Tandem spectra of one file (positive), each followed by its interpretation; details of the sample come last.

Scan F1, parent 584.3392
110.0706 47 C5H8N3+
129.1027 36 C6H13N2O+
147.0758 33 C5H11N2O3+
167.0817 25 C8H11N2O2+
183.1500 84 C10H19N2O+
184.1139 20
209.1011 30
211.1446 100 C11H19N2O2+
212.0983 29
212.1521 32
215.1405 22 C13H17N3+•
217.1353 86
227.1074 25
244.0885 22
245.1310 25 C19H17+
261.1214 25 C14H17N2O3+
283.1477 30
358.1757 26 C21H26O5+•
Annotation: Likely formula C26H45N7O8 ([M+H]+, ion C26H46N7O8+). A better scan would help confirm this. (p = 0.92). It comes off at 3.0 min.

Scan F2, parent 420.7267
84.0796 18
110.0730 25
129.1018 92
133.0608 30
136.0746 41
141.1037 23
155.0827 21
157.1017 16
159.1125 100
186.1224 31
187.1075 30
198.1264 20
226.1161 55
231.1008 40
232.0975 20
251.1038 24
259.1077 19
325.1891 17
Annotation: By mass alone: 157.1017 C12H13+, 84.0796 C5H10N+. It comes off at 3.1 min.

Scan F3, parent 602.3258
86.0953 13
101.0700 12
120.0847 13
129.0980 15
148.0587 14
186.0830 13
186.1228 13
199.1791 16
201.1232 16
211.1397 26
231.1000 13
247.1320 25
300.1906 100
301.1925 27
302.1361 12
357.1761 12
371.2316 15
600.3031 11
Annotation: By mass alone: 101.0700 C4H9N2O+, 86.0953 C5H12N+. It comes off at 3.1 min.

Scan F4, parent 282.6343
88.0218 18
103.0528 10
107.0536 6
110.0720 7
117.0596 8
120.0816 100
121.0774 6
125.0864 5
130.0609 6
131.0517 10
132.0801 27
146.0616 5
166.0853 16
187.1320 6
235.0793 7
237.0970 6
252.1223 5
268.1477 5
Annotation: Not annotated. It comes off at 3.1 min.

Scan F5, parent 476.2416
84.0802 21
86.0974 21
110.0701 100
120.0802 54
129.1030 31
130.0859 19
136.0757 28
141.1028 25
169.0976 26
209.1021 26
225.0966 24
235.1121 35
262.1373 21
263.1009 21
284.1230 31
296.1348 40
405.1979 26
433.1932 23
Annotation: By mass alone: 141.1028 C7H13N2O+, 129.1030 C6H13N2O+, 120.0802 C8H10N+, 86.0974 C5H12N+, 84.0802 C5H10N+. It comes off at 3.1 min.

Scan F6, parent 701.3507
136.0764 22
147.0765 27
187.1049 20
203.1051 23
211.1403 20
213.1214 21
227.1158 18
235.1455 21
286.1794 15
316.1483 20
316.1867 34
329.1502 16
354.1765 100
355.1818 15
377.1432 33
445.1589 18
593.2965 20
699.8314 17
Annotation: Tentative formulas, best first: C42H48F3N2O4+ (score 0.83, explains 92%). Top candidate: [M+H]+ of C42H47F3N2O4. Assuming C42H48F3N2O4+: fragment formulas: 235.1455 C10H20FN2O3+, 227.1158 C14H15N2O+, 211.1403 C9H18F3N2+, 147.0765 C5H11N2O3+. It comes off at 3.2 min.

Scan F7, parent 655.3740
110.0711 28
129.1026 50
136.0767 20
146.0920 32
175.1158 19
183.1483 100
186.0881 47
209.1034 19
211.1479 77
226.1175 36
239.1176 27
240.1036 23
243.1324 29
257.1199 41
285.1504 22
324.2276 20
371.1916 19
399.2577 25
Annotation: By mass alone: 129.1026 C6H13N2O+. It comes off at 3.2 min.

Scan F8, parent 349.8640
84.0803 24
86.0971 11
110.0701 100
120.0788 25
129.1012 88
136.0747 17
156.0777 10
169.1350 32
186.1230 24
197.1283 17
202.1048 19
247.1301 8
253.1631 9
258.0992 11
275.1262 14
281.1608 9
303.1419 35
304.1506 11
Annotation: By mass alone: 86.0971 C5H12N+, 84.0803 C5H10N+. It comes off at 3.2 min.

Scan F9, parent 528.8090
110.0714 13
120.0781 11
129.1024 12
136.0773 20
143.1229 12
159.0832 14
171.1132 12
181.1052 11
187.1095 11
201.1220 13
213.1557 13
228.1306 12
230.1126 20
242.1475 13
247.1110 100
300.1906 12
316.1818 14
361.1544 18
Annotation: By mass alone: 129.1024 C6H13N2O+. It comes off at 3.2 min.

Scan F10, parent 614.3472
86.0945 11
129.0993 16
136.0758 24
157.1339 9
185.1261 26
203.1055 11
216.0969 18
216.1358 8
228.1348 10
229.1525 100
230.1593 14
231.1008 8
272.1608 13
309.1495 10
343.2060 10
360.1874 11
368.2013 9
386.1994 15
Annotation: By mass alone: 157.1339 C8H17N2O+, 136.0758 C8H10NO+. It comes off at 3.3 min.

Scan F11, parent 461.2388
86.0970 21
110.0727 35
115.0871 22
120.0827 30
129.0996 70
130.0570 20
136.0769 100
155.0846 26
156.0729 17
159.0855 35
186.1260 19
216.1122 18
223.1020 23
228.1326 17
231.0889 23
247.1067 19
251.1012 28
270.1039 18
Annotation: By mass alone: 155.0846 C12H11+, 115.0871 C5H11N2O+, 86.0970 C5H12N+. It comes off at 3.3 min.

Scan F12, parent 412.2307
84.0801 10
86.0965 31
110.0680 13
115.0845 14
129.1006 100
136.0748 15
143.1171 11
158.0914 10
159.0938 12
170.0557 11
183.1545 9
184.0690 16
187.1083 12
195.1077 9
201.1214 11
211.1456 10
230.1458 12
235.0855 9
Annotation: By mass alone: 86.0965 C5H12N+, 84.0801 C5H10N+. It comes off at 3.3 min.

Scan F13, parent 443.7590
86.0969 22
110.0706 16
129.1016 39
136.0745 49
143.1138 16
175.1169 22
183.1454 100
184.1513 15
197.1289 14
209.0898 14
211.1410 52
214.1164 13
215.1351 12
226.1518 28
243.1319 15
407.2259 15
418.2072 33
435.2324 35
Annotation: By mass alone: 86.0969 C5H12N+. It comes off at 3.3 min.

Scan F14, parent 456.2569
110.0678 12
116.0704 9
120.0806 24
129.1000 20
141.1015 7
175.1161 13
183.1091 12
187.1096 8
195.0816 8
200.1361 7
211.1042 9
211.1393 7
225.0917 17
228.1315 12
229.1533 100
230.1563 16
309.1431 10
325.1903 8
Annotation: By mass alone: 120.0806 C8H10N+, 116.0704 C5H10NO2+. It comes off at 3.3 min.

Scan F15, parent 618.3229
120.0798 48 C8H10N+
129.1017 26 C6H13N2O+
147.0755 26 C5H11N2O3+
169.0966 31 C8H13N2O2+
183.1501 67
211.1447 78 C11H19N2O2+
217.1328 69 C13H17N2O+
244.0910 34 C9H14N3O5+
245.1252 54
261.1190 86 C9H17N4O5+
270.1445 29
359.1717 35
393.9655 25
477.9908 32
505.2392 59
540.0062 100
558.0162 33
618.3242 46 C29H44N7O8+ (precursor)
Annotation: Likely formula C29H43N7O8 ([M+H]+, ion C29H44N7O8+). (p = 0.97). It comes off at 3.3 min.
Ranked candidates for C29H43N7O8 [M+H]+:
  CCC(C)C(N)C(=O)N1CCCC1C(=O)NC(Cc1ccccc1)C(=O)NC(CC(N)=O)C(=O)NC(CCC(N)=O)C(=O)O (in silico) (0.11)
  none of these (0.89)

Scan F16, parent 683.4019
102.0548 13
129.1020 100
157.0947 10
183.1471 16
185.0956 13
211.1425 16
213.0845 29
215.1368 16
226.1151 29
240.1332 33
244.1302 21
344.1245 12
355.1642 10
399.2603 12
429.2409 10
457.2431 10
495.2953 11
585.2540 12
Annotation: By mass alone: 102.0548 C4H8NO2+. It comes off at 3.4 min.

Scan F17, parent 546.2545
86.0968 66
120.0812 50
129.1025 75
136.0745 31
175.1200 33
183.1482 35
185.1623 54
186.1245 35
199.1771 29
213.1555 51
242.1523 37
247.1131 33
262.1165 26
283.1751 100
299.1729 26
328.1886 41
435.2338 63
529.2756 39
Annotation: By mass alone: 129.1025 C6H13N2O+, 120.0812 C8H10N+, 86.0968 C5H12N+. It comes off at 3.5 min.

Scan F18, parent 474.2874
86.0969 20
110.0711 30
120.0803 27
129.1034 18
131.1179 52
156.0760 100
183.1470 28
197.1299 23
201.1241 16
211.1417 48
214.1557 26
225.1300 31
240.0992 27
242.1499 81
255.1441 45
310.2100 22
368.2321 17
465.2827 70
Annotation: By mass alone: 120.0803 C8H10N+, 86.0969 C5H12N+. It comes off at 3.5 min.

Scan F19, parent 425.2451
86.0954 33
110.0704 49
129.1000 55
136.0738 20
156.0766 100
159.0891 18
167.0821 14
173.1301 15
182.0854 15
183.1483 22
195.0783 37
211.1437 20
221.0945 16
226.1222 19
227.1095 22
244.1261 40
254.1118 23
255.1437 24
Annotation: By mass alone: 86.0954 C5H12N+. It comes off at 3.5 min.

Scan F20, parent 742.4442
131.1160 23
229.1298 20 C9H17N4O3+
240.0998 29
242.1485 77 C11H20N3O3+
257.1247 100
353.1825 45
354.1827 20
370.2068 96
373.2453 21
387.2342 30
481.2428 23 C25H37O9+
483.2953 35 C26H43O8+
498.2666 74
499.2648 20 C24H39N2O9+
501.3042 37
611.3535 43
612.3546 21
742.4441 32 C33H60N9O10+ (precursor)
Annotation: Likely formula C33H59N9O10 ([M+H]+, ion C33H60N9O10+). (p = 0.83). It comes off at 3.5 min.

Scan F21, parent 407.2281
86.0951 31 C5H12N+
101.0717 9 C4H9N2O+
110.0703 45 C5H8N3+
116.0692 10
120.0821 100
129.0646 12 C5H9N2O2+
130.0611 14 C4H8N3O2+
136.0751 9 C8H10NO+
138.0607 11
146.0573 9
157.0913 11
158.0982 9
166.0865 25 C9H12NO2+
183.1489 10 C10H19N2O+
186.0896 30
195.0862 11 C8H11N4O2+
230.1265 14 C13H16N3O+
231.1155 27 C18H15+
Annotation: Ion formula probably C20H31N4O5+. (p = 0.59). It comes off at 3.6 min.
Ranked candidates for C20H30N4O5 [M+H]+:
  Leu-Gln-Phe, CC(C)CC(N)C(=O)NC(CCC(N)=O)C(=O)NC(Cc1ccccc1)C(=O)O (0.08)
  Gln-Leu-Phe, CC(C)CC(NC(=O)C(N)CCC(N)=O)C(=O)NC(Cc1ccccc1)C(=O)O (0.05)
  Leu-Phe-Gln, CC(C)CC(N)C(=O)NC(Cc1ccccc1)C(=O)NC(CCC(N)=O)C(=O)O (0.04)
  CC(C)CC(NC(=O)C(Cc1ccccc1)NC(=O)CNC(=O)C(C)N)C(=O)O (0.03)
  none of these (0.80)

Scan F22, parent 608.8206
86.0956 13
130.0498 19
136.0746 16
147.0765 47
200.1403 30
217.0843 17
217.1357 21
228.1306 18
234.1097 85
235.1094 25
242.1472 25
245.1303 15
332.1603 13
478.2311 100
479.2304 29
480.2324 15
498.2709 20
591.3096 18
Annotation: By mass alone: 130.0498 C5H8NO3+, 86.0956 C5H12N+. It comes off at 3.6 min.

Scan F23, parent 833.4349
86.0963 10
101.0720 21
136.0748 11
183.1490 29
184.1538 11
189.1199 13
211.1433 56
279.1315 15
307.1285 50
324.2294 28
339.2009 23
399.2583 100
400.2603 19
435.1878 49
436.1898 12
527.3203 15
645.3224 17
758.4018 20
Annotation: Precursor loses C2H5NO2 to 758.4018. By mass alone: 86.0963 C5H12N+. It comes off at 3.6 min.

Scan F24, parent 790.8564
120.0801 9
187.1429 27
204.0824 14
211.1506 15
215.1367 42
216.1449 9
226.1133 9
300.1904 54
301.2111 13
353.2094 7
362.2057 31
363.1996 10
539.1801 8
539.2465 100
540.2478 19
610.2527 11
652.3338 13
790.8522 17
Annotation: By mass alone: 120.0801 C8H10N+. It comes off at 3.6 min.

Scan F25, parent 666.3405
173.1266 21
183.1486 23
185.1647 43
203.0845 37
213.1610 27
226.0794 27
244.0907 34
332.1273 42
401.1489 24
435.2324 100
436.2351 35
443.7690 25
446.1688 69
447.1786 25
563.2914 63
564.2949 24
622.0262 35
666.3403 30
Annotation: Unassigned. It comes off at 3.6 min.

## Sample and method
Organism: Mus musculus
Acquired on: maXis
Study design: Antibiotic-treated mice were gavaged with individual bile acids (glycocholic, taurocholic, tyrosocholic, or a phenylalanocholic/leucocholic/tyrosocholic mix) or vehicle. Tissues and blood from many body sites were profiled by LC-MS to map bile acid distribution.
This injection: treatment: vehicle gavage; background: antibiotic treated (ampicillin, vancomycin, neomycin, metronidazole); extract: methanol-water (7:3); material: stomach; health: healthy; method: C18 reverse phase, ESI positive, maXis Impact HD
Project: Antibiotic Mice All Tissue
Repository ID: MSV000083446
